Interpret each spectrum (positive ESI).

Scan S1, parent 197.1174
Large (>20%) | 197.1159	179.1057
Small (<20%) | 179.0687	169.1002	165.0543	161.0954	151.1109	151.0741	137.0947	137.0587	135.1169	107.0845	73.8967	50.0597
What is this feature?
Losses from the precursor: H2O to 179.1057, 2 H2O to 161.0954, C2H6O to 151.0741, C2H4O2 to 137.0947. Main product ions: 179.1057 C11H15O2+, 161.0954 C11H13O+, 151.0741 C9H11O2+, 137.0587 C8H9O2+, 135.1169 C10H15+, 107.0845 C8H11+. [M+H]+ of C11H16O3; probably Loliolide, CC1(C)CC(O)CC2(C)OC(=O)C=C12 or a near isomer. Class: Benzofurans. Eluted at 0.1 min.
Possible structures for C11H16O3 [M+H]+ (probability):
Loliolide, CC1(C)CC(O)CC2(C)OC(=O)C=C12 (42%)
something else (58%)

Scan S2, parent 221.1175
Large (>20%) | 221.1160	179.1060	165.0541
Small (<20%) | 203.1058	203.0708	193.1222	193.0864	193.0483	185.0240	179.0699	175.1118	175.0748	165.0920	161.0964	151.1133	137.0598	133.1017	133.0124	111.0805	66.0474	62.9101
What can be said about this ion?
Losses from the precursor: H2O to 203.1058, C2H2O to 179.1060, C4H8 to 165.0541, C2H4O2 to 161.0964. Fragments: 203.1058 C13H15O2+, 179.1060 C11H15O2+, 165.0541 C9H9O3+, 161.0964 C11H13O+. Likely formula C13H16O3 ([M+H]+, ion C13H17O3+). Eluted at 0.3 min.

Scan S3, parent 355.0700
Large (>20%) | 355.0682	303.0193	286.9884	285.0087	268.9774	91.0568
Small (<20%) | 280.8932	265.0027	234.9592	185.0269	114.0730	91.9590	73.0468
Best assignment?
Reads as siloxane background ion. This scan alone may not settle the call. Eluted at 0.3 min.

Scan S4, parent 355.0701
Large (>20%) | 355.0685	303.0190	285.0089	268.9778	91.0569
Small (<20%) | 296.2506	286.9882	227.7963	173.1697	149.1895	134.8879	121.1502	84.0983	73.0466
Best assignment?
Reads as siloxane background ion. Eluted at 0.3 min.

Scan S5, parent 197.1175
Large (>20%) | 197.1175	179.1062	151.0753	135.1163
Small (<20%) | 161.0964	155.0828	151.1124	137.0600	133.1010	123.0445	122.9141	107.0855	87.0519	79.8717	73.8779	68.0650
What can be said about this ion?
Losses from the precursor: H2O to 179.1062, 2 H2O to 161.0964, C2H6O to 151.0753, CH2O2 + H2O to 133.1010. Likely Loliolide, CC1(C)CC(O)CC2(C)OC(=O)C=C12 (C11H16O3, [M+H]+). Class: Benzofurans. This scan alone may not settle the call. Eluted at 0.4 min.
Possible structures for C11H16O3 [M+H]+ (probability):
Loliolide, CC1(C)CC(O)CC2(C)OC(=O)C=C12 (82%)
something else (18%)

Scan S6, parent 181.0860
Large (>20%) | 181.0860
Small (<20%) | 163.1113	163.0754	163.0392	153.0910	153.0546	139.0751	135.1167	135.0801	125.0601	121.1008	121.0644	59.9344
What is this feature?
Losses from the precursor: H2O to 163.0754, CO to 153.0910, C2H4 to 153.0546, CH2O2 to 135.0801. Likely formula C10H12O3 ([M+H]+, ion C10H13O3+). Eluted at 0.4 min.

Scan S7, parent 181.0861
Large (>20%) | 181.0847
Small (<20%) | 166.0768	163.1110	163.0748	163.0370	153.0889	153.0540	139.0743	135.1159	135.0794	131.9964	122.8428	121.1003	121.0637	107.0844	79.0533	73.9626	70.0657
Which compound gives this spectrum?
Losses from the precursor: H2O to 163.0748, C2H4 to 153.0540, C2H2O to 139.0743, CH2O2 to 135.0794. Low-mass fragments fit 153.0540 C8H9O3+, 135.0794 C9H11O+, 121.1003 C9H13+. No confident formula. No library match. Eluted at 0.4 min.

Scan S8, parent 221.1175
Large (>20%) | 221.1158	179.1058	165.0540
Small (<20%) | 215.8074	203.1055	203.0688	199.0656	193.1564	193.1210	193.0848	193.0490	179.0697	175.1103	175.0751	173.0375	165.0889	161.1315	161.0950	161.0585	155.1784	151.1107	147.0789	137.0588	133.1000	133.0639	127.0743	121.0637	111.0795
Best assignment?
Losses from the precursor: H2O to 203.1055, C2H2O to 179.1058, C4H8 to 165.0540, C2H4O2 to 161.0950. Assigned ions: 203.1055 C13H15O2+, 179.1058 C11H15O2+, 165.0540 C9H9O3+. Likely formula C13H16O3 ([M+H]+, ion C13H17O3+). Eluted at 0.4 min.

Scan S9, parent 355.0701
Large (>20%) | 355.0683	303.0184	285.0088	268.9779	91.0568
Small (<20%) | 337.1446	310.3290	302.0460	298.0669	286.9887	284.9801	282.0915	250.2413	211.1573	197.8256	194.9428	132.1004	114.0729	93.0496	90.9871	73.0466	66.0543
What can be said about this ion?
Reads as siloxane background ion. This scan alone may not settle the call. Eluted at 0.5 min.

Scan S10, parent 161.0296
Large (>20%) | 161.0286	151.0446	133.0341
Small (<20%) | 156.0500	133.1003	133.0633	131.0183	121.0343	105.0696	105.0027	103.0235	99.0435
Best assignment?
Likely magnesium adduct ion: MgC4H9O5+. This scan alone may not settle the call. Eluted at 0.7 min.

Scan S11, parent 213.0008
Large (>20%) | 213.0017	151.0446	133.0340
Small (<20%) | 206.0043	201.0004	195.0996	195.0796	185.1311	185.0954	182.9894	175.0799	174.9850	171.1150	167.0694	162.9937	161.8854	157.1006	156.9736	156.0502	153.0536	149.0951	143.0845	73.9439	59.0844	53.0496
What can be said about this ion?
Losses from the precursor: CH2O to 182.9894, HPO3 to 133.0340. No confident formula. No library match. Eluted at 0.8 min.

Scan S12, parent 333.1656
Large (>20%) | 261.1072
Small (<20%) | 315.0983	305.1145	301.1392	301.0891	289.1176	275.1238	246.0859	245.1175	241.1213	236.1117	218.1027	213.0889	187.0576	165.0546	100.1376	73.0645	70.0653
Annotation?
Losses from the precursor: CH4O to 301.1392. Fragment formulas: 301.1392 C13H21N2O6+, 261.1072 C10H17N2O6+. Tentative composition C14H25N2O7+. Eluted at 1.0 min.

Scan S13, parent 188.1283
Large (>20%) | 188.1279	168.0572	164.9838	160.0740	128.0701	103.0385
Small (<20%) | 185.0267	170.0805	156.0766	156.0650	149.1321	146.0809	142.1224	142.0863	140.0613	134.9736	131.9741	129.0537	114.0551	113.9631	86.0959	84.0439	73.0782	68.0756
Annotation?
Losses from the precursor: C3H6 to 146.0809, CH2O2 to 142.1224, C2H6O to 142.0863. Tentative composition C9H18NO3+. Eluted at 1.0 min.

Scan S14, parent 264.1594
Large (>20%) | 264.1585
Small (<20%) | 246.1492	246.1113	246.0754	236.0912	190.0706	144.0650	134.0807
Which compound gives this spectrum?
Ion formula C15H22NO3+; adduct and structure open. This scan alone may not settle the call. Eluted at 1.1 min.

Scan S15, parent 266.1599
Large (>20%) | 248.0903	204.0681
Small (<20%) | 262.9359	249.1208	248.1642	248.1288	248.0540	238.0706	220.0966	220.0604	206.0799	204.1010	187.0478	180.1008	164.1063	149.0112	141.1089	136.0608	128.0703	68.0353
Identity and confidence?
Tentative composition C11H24NO6+. Another ion of the same compound would help confirm this. Eluted at 1.2 min.

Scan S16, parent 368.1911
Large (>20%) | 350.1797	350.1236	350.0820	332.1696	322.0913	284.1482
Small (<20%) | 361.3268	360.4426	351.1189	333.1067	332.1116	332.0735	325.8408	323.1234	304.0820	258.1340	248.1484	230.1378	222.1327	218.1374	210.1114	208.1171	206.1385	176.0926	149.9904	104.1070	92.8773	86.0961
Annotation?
Losses from the precursor: H2O to 350.1797, 2 H2O to 332.1696, C6H10O4 to 222.1327, C6H10O5 to 206.1385. Likely formula C15H29NO9 ([M+H]+, ion C15H30NO9+). Eluted at 1.3 min.

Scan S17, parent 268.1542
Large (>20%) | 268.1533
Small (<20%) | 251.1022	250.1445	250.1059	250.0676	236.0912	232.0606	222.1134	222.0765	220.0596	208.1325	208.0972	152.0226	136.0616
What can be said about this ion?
Losses from the precursor: C2H4O2 to 208.1325. Tentative composition C14H22NO4+. Another ion of the same compound would help confirm this. Eluted at 1.3 min.

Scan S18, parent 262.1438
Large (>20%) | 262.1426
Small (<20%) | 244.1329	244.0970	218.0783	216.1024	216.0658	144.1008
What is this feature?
Losses from the precursor: H2O to 244.1329, C2H6O to 216.1024. Tentative composition C15H20NO3+. Eluted at 1.3 min.

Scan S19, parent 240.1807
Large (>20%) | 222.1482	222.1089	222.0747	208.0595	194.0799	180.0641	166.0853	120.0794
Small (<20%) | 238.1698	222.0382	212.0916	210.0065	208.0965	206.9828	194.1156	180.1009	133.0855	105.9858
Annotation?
Tentative composition C10H26NO5+. This scan alone may not settle the call. Eluted at 1.3 min.

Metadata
Source given for the study: environmental samples
Mass spectrometer: LTQ Orbitrap Elite
Material: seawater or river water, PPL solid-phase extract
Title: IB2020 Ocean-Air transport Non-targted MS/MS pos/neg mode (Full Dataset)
